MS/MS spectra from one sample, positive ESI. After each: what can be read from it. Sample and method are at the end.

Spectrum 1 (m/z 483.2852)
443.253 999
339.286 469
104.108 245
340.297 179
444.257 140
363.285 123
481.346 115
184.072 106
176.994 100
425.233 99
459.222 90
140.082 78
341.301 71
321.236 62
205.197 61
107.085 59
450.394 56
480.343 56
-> Fragments with one fitting formula: 140.082 C6H10N3O+, 107.085 C8H11+. Formula: undetermined. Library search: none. RT = 428 s

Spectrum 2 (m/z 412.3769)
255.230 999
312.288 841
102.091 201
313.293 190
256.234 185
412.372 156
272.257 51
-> Best ion formula, uncertain: C25H50NO3+. A better scan would help confirm this. RT = 428 s

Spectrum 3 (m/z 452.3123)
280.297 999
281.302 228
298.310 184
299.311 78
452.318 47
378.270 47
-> Best ion formula, uncertain: C22H47NO6P+. A better scan would help confirm this. RT = 429 s

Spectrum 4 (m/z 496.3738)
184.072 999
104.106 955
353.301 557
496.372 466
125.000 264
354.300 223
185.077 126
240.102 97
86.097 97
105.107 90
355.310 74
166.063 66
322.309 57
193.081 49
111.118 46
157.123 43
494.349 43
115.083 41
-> Ion formula C25H55NO6P+; adduct and structure open. RT = 430 s

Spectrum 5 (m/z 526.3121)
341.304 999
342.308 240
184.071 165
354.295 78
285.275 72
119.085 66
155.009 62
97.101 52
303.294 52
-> Best ion formula, uncertain: C24H49NO9P+. Class: Glycerophospholipids. Estimated probability 0.86. RT = 432 s.
Peak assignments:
  97.101: C7H13+
  119.085: C9H11+
  341.304: C21H41O3+

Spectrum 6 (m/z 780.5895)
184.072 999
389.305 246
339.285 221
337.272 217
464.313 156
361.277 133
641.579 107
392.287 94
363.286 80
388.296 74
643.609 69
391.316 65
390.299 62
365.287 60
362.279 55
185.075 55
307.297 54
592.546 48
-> Best ion formula, uncertain: C45H83NO7P+. A better scan would help confirm this. Estimated probability 0.81. RT = 432 s.
Peak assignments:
  337.272: C21H37O3+
  388.296: C21H43NO3P+
  389.305: C25H41O3+
  390.299: C24H40NO3+
  464.313: C23H47NO6P+

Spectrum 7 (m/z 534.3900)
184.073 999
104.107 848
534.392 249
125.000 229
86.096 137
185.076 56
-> Ion C28H57NO6P+, likely [M+H]+ of C28H56NO6P; structure open. Estimated probability 0.96. RT = 436 s.
Peak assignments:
  86.096: C5H12N+
  104.107: C5H14NO+
  125.000: C2H6O4P+
  534.392: precursor

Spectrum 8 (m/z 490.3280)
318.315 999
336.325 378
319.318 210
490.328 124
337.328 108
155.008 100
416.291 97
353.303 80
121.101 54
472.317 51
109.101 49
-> Ion C25H49NO6P+, likely [M+H]+ of C25H48NO6P; structure open. Estimated probability 0.85. RT = 437 s.
Ranked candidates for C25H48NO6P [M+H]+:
  CCC=CCC=CCC=CCCCCCCCCCCNCCOP(=O)(O)OCC(O)CO (in silico) 6%
  CCCCCCCCC=CCCCCCCCCC#COCC(O)COP(=O)(O)OCCN 4%
  other 90%
Peak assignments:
  109.101: C8H13+
  121.101: C9H13+
  318.315: C22H40N+
  336.325: C22H42NO+
  416.291: C22H43NO4P+ (C3H6O2 lost)
  472.317: C25H47NO5P+ (H2O lost)
  490.328: precursor

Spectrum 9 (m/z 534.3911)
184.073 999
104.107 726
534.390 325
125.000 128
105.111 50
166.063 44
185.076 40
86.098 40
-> Ion C28H57NO6P+, likely [M+H]+ of C28H56NO6P; structure open. Estimated probability 0.95. RT = 437 s.
Peak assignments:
  104.107: C5H14NO+
  125.000: C2H6O4P+
  166.063: C5H13NO3P+

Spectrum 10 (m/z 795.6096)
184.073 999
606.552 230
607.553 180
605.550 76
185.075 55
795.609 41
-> Best ion formula, uncertain: C46H85NO7P+. What was isolated is the M+1 isotope of that ion. Estimated probability 0.60. RT = 437 s

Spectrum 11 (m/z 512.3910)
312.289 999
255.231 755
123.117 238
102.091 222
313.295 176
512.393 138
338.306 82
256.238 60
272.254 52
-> Ion C29H54NO6+, likely [M+H]+ of C29H53NO6; structure open. Estimated probability 0.74. RT = 441 s.
Ranked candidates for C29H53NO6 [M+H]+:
  CCCCCCCCCCCCCC(=O)OCCN1C(C)(C)CC(OC(=O)CCC(=O)O)CC1(C)C (in silico) 17%
  other 83%
Peak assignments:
  102.091: C5H12NO+
  123.117: C9H15+
  255.231: C16H31O2+
  312.289: C19H38NO2+
  512.393: precursor

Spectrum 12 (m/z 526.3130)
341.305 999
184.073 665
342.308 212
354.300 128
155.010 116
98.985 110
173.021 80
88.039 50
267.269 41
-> A weak lead: LPS 18:0, C24H48NO9P, [M+H]+. Estimated probability 0.57. RT = 441 s.
Peak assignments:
  88.039: C3H6NO2+
  155.010: C3H8O5P+
  173.021: C3H10O6P+
  341.305: C21H41O3+
  354.300: C21H40NO3+

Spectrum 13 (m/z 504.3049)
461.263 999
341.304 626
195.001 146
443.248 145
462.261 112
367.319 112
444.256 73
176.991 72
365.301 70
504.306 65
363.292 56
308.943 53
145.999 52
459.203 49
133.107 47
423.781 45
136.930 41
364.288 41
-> Probably LPE 18:0, C23H48NO7P, as [M+Na]+. A better scan would help confirm this. Estimated probability 0.76. RT = 446 s.
Peak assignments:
  145.999: C4H5NO3P+
  176.991: C3H7NaO5P+
  195.001: C3H9NaO6P+
  341.304: C21H41O3+
  365.301: C21H42NaO3+
  461.263: C21H43NaO7P+ (C2H5N lost)
  504.306: precursor

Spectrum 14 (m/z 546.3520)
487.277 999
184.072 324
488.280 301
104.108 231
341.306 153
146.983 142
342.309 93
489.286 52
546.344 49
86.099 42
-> A weak lead: LPC 18:0, C26H54NO7P, [M+Na]+. Estimated probability 0.53. RT = 447 s.
Peak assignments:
  146.983: C4H4O4P+
  341.306: C24H39N+•
  487.277: C23H45NaO7P+ (C3H9N lost)

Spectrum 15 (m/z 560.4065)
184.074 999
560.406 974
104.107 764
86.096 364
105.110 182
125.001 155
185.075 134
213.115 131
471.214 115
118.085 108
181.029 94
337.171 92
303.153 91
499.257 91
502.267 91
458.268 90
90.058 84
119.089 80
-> Best ion formula, uncertain: C30H59NO6P+. RT = 450 s

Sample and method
Organism: Homo sapiens
MS platform: maXis
Sample metadata: extract: ethyl acetate and methanol; clinical group: cystic fibrosis; material: sputum; method: Bruker maXis Impact II, C18 reversed-phase LC-MS/MS
Title: Longitudinal CF Sputum Samples
Keywords: Cystic Fibrosis
